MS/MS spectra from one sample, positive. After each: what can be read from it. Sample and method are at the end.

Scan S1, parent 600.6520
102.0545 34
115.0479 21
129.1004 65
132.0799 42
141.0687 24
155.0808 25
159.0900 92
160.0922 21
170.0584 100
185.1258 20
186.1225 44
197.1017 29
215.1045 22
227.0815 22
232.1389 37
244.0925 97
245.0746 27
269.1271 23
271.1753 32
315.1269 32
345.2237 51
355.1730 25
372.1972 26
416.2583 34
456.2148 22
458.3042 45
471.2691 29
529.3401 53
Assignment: Low-mass fragments fit 132.0799 C9H10N+, 102.0545 C4H8NO2+. tR 4.6 min.

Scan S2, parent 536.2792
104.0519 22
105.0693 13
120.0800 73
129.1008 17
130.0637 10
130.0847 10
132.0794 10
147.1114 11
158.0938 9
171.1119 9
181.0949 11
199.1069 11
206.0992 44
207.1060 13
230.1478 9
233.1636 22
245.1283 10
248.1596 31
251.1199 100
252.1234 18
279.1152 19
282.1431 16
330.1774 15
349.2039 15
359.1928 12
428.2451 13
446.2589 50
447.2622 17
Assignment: Tentative composition C28H42NO9+. The call may need more than this one scan. tR 4.7 min.

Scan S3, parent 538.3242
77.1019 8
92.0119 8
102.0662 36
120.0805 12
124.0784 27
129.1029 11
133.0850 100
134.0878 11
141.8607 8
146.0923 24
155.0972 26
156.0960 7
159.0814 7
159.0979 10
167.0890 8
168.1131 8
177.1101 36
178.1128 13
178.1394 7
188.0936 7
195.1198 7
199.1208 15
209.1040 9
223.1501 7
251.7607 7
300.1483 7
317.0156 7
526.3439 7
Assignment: Low-mass fragments fit 129.1029 C6H13N2O+, 120.0805 C8H10N+. tR 4.9 min.

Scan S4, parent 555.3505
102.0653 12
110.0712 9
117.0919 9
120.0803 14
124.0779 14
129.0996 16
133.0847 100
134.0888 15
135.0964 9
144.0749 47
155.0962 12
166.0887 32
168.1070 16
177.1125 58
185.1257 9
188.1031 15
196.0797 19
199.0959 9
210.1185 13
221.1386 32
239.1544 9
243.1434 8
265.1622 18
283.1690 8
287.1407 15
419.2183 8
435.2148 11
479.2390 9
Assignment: Low-mass fragments fit 144.0749 C5H10N3O2+, 120.0803 C8H10N+. tR 4.9 min.

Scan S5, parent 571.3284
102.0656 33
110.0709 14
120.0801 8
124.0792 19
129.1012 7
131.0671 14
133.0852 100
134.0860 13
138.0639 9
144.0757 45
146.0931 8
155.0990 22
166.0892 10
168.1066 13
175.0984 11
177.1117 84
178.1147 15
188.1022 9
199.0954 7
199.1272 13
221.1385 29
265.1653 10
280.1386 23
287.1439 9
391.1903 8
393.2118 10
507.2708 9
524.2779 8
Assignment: Tentative composition C26H51O13+. This scan alone may not settle the call. tR 4.9 min.
Assigned peaks: m/z 133.0852 C6H13O3+ | m/z 177.1117 C8H17O4+ | m/z 199.0954 C10H15O4+ | m/z 221.1385 C10H21O5+ | m/z 265.1653 C12H25O6+ | m/z 287.1439 C21H19O+ | m/z 393.2118 C18H33O9+

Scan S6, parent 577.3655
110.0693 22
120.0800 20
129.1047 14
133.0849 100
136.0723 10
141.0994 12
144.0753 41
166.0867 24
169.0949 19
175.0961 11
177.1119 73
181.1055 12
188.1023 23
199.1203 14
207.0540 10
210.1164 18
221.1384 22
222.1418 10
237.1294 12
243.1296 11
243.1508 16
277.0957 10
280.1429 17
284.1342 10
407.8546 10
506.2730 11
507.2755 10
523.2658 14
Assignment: Low-mass fragments fit 144.0753 C5H10N3O2+, 120.0800 C8H10N+. Often a marker: 120.0800 (phenylalanine immonium); isomers are possible. tR 5.0 min.

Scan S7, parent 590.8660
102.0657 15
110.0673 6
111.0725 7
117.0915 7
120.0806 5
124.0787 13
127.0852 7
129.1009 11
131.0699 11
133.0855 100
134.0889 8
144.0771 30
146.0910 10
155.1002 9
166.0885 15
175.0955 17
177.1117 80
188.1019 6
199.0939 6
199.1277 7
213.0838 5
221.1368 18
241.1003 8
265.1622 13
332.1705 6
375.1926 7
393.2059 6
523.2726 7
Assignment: Low-mass fragments fit 120.0806 C8H10N+, 117.0915 C6H13O2+. tR 5.0 min.

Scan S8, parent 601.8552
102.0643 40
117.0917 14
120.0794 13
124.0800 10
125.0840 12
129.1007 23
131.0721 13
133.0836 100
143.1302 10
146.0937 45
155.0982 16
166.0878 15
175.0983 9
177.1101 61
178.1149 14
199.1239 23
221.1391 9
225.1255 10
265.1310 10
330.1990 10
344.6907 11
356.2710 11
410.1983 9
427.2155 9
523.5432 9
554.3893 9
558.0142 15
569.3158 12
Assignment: Low-mass fragments fit 117.0917 C6H13O2+, 102.0643 C3H8N3O+. tR 5.0 min.

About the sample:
Sample origin: Homo sapiens
Acquired on: maXis
Run details: method: aqueous extract, maXis; material: gastrointestinal mucosal biopsy or stool
Project: Human dataset
MassIVE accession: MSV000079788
